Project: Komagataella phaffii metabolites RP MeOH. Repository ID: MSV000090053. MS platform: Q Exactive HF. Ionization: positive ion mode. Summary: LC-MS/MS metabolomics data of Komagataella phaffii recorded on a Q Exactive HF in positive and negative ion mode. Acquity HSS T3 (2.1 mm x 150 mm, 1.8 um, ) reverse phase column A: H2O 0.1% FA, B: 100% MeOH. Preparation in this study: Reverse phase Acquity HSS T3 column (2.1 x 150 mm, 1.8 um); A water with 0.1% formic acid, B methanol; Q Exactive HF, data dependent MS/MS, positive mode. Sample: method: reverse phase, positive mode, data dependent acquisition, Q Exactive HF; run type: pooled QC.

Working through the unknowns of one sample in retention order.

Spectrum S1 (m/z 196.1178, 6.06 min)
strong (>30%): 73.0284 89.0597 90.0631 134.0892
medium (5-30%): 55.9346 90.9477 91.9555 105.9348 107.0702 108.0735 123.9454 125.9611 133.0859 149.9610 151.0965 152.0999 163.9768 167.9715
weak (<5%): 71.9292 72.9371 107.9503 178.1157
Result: Ion C7H18NO5+, likely [M+NH4]+ of C7H14O5; structure open. Much of the strong signal is not assigned to this ion.

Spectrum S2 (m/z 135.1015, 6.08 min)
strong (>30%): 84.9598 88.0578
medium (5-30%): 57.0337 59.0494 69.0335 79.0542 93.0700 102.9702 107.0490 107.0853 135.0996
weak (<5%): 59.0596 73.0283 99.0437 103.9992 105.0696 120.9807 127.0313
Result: Ion C6H15O3+, likely [M+H]+ of C6H14O3; structure open.

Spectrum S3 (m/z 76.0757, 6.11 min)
strong (>30%): 58.0653 [C3H8N+ (H2O lost)] 59.0731 76.0757 [precursor]
Result: [M+H]+ of C3H9NO; probably Trimethylamine N-oxide, C[N+](C)(C)[O-] or a near isomer. Class: Organonitrogen compounds.
Candidates for C3H9NO [M+H]+, with the chance of each: 0.45 Trimethylamine N-oxide, C[N+](C)(C)[O-]; 0.55 not listed

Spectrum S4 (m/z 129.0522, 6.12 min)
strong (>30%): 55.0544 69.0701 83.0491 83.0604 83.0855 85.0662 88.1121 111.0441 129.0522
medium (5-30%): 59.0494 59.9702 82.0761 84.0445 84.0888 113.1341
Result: Best ion formula, uncertain: C4H10NaO3+.

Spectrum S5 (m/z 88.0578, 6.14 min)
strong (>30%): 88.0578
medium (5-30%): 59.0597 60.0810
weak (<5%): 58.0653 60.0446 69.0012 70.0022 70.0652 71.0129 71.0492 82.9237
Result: Unassigned.

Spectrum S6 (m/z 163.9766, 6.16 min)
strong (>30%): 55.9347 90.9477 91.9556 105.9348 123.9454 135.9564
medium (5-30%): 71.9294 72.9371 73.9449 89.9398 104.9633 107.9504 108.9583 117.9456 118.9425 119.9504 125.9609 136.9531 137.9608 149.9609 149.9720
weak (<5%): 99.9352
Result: Likely inorganic or metal-containing ion.

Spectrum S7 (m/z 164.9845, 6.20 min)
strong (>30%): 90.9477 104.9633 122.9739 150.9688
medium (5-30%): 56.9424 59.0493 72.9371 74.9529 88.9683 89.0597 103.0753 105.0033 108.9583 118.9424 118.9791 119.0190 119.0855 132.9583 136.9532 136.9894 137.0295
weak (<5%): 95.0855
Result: Reads as iron adduct ion (FeC3H9O4+).

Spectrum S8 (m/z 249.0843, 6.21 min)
strong (>30%): 59.0493 [C3H7O+] 249.0844 [precursor]
medium (5-30%): 57.0701 [C4H9+] 115.1117 189.0637 [C8H10N2NaO2+ (C2H4O2 lost)]
weak (<5%): 117.0908 [C6H13O2+] 161.0959 173.1536
Result: Best ion formula, uncertain: C10H14N2NaO4+.

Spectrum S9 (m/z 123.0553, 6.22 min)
strong (>30%): 123.0553 [precursor]
medium (5-30%): 80.0495 [C5H6N+ (HNCO lost)] 81.0699 95.0855 96.0443 [C5H6NO+ (HCN lost)]
weak (<5%): 67.0544 [C5H7+ (CN2O lost)] 79.0541 80.0575 84.1198 95.0490 96.0503 99.0038 106.0370
Result: Tentatively Nicotinamide, NC(=O)c1cccnc1 or a related isomer (C6H6N2O, [M+H]+).
Candidates for C6H6N2O [M+H]+, with the chance of each: 0.39 Nicotinamide, NC(=O)c1cccnc1; 0.61 not listed

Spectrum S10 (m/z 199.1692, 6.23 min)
strong (>30%): 69.0699 [C5H9+] 74.0964 111.1168 [C8H15+ (C4H8O2 lost)]
medium (5-30%): 55.0545 [C4H7+] 71.0491 [C4H7O+] 81.0699 [C6H9+] 83.0855 [C6H11+] 85.0647 [C5H9O+] 93.0699 [C7H9+] 97.0647 [C6H9O+] 99.0439 [C5H7O2+] 100.0756 107.0856 [C8H11+ (C4H12O2 lost)] 111.0805 [C7H11O+ (C5H12O lost)] 121.1013 [C9H13+ (C3H10O2 lost)] 135.0802 139.0753 140.0707 153.0909 163.1480 [C12H19+ (2 H2O lost)] 181.0860 199.1692 [precursor]
Result: Ion C12H23O2+, likely [M+H]+ of C12H22O2; structure open.

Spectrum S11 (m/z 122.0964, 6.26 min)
strong (>30%): 122.0964 [precursor]
medium (5-30%): 79.0543 [C6H7+ (C2H5N lost)] 105.0335
weak (<5%): 80.0493 [C5H6N+ (C3H6 lost)] 93.0573 94.0651 [C6H8N+ (C2H4 lost)] 95.0491 107.0729 [C7H9N+•] 120.1049
Result: Ion C8H12N+, likely [M+H]+ of C8H11N; structure open.

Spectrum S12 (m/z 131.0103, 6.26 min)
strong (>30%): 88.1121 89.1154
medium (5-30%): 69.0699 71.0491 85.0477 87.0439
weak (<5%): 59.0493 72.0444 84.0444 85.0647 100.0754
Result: No confident match or formula.

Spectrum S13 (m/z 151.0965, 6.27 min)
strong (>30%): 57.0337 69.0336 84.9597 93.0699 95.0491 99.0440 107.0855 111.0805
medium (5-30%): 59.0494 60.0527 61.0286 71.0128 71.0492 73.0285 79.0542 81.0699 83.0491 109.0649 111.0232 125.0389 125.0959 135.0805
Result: Ion C6H15O4+, likely [M+H]+ of C6H14O4; structure open.

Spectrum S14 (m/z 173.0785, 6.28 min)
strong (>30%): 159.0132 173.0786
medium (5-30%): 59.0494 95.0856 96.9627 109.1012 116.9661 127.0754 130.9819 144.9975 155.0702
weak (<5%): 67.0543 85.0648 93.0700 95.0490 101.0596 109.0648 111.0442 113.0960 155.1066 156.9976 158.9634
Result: Best ion formula, uncertain: C6H14NaO4+. Much of the strong signal is not assigned to this ion.

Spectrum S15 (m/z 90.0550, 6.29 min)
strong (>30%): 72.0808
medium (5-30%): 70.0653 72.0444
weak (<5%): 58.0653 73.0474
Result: The ion is C3H8NO2+.

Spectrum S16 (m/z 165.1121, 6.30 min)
strong (>30%): 59.0494 [C3H7O+] 103.0754 [C5H11O2+ (C2H6O2 lost)] 104.9634 122.9739
medium (5-30%): 56.9425 72.9371 89.0597 [C4H9O2+ (C3H8O2 lost)] 90.9477 108.9582 119.0190 150.9689
weak (<5%): 74.9529 88.9683 105.0033 118.9428 132.9583 133.0858 136.9532 136.9898 137.0295
Result: Tentatively Triethylene glycol monomethyl ether, COCCOCCOCCO or a related isomer (C7H16O4, [M+H]+).
Candidates for C7H16O4 [M+H]+, with the chance of each: 0.44 Triethylene glycol monomethyl ether, COCCOCCOCCO; 0.05 1-[1-(1-methoxyethoxy)ethoxy]ethanol, COC(C)OC(C)OC(C)O; 0.51 not listed

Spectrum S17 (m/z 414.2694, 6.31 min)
strong (>30%): 414.2697 [precursor]
medium (5-30%): 70.0652 [C4H8N+] 114.0914 [C6H12NO+] 132.1019 [C6H14NO2+] 176.1282 [C8H18NO3+] 220.1544 [C10H22NO4+] 264.1806 [C12H26NO5+]
weak (<5%): 72.0807 [C4H10N+] 74.0058 76.0016 84.0807 [C5H10N+] 86.0965 [C5H12N+] 88.0757 [C4H10NO+] 89.0599 [C4H9O2+] 130.0500 [C5H8NO3+] 177.0326 179.0289 180.0147 182.0103 244.1293 285.0379 308.2068 [C14H30NO6+]
Result: Ion C18H40NO9+, likely [M+H]+ of C18H39NO9; structure open.
Candidates for C18H39NO9 [M+H]+, with the chance of each: 0.34 OCCOCCOCCNCCOCCOCCOCCOCCOCCO; 0.21 OCCOCCOCCOCCNCCOCCOCCOCCOCCO; 0.05 OCCOCCNCCOCCOCCOCCOCCOCCOCCO; 0.40 not listed

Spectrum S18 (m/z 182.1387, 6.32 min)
strong (>30%): 59.0494 [C3H7O+] 89.0597 [C4H9O2+ (C3H11NO2 lost)] 103.0754 [C5H11O2+ (C2H9NO2 lost)] 165.1122 [C7H17O4+ (NH3 lost)]
medium (5-30%): 90.9478 133.0860 [C6H13O3+ (CH7NO lost)] 149.9611
weak (<5%): 55.9346 77.0598 105.9348 123.9454 159.0130 167.9716
Result: [M+NH4]+ of C7H16O4; best candidate, uncertain: Triethylene glycol monomethyl ether, COCCOCCOCCO. Class: Organooxygen compounds.
Candidates for C7H16O4 [M+NH4]+, with the chance of each: 0.56 Triethylene glycol monomethyl ether, COCCOCCOCCO; 0.44 not listed

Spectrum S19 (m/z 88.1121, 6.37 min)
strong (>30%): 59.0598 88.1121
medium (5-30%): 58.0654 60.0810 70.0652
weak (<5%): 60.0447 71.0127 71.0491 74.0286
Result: Ion C5H14N+, likely [M+H]+ of C5H13N; structure open.

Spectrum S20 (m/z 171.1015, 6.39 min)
strong (>30%): 72.0444 89.0710 109.0648 [C7H9O+ (C2H6O2 lost)] 111.0805 [C7H11O+ (C2H4O2 lost)] 153.0910 [C9H13O2+ (H2O lost)]
medium (5-30%): 55.0545 [C4H7+] 57.0700 [C4H9+] 73.0285 [C3H5O2+ (C6H10O lost)] 79.0542 [C6H7+ (C3H8O3 lost)] 83.0490 [C5H7O+ (C4H8O2 lost)] 83.0855 [C6H11+ (C3H4O3 lost)] 93.0699 [C7H9+ (C2H6O3 lost)] 95.0490 [C6H7O+ (C3H8O2 lost)] 97.0648 [C6H9O+ (C3H6O2 lost)] 107.0856 [C8H11+ (CH2O2 + H2O lost)] 109.1012 [C8H13+ (CH2O3 lost)] 111.0440 [C6H7O2+ (C3H8O lost)] 125.0597 [C7H9O2+ (C2H6O lost)] 125.0961 [C8H13O+ (CH2O2 lost)] 135.0805 [C9H11O+ (2 H2O lost)] 157.0180 171.1019 [precursor]
Result: Ion C9H15O3+, likely [M+H]+ of C9H14O3; structure open.

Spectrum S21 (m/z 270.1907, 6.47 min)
strong (>30%): 89.0597 [C4H9O2+] 103.0389 [C4H7O3+] 133.0859 [C6H13O3+] 239.1488 [C10H23O6+ (CH5N lost)] 253.1280
medium (5-30%): 87.0441 [C4H7O2+] 121.0859 [C5H13O3+] 131.0703 [C6H11O3+] 147.0649 [C6H11O4+] 151.0965 [C6H15O4+] 177.1122 [C8H17O4+ (C3H11NO2 lost)] 207.1227 [C9H19O5+ (C2H9NO lost)] 235.1175
weak (<5%): 59.0493 107.0703 [C4H11O3+] 195.1228
Result: Best ion formula, uncertain: C11H28NO6+. This spectrum alone may not be enough to confirm it.
Candidates for C11H24O6 [M+NH4]+, with the chance of each: 0.33 2,5,8,11,14-Pentaoxahexadecan-16-ol, COCCOCCOCCOCCOCCO; 0.67 not listed

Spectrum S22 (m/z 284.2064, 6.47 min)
strong (>30%): 89.0597 [C4H9O2+] 133.0859 [C6H13O3+] 239.1488 [C10H23O6+ (C2H7N lost)]
medium (5-30%): 103.0390 [C4H7O3+] 177.1119 221.1018
weak (<5%): 103.0753 151.0964 195.1225
Result: [M+NH4]+ of C12H26O6; best candidate, uncertain: 3,6,9,12,15-Pentaoxaheptadecan-1-ol, CCOCCOCCOCCOCCOCCO. Class: Organooxygen compounds.
Candidates for C12H26O6 [M+NH4]+, with the chance of each: 0.53 3,6,9,12,15-Pentaoxaheptadecan-1-ol, CCOCCOCCOCCOCCOCCO; 0.47 not listed
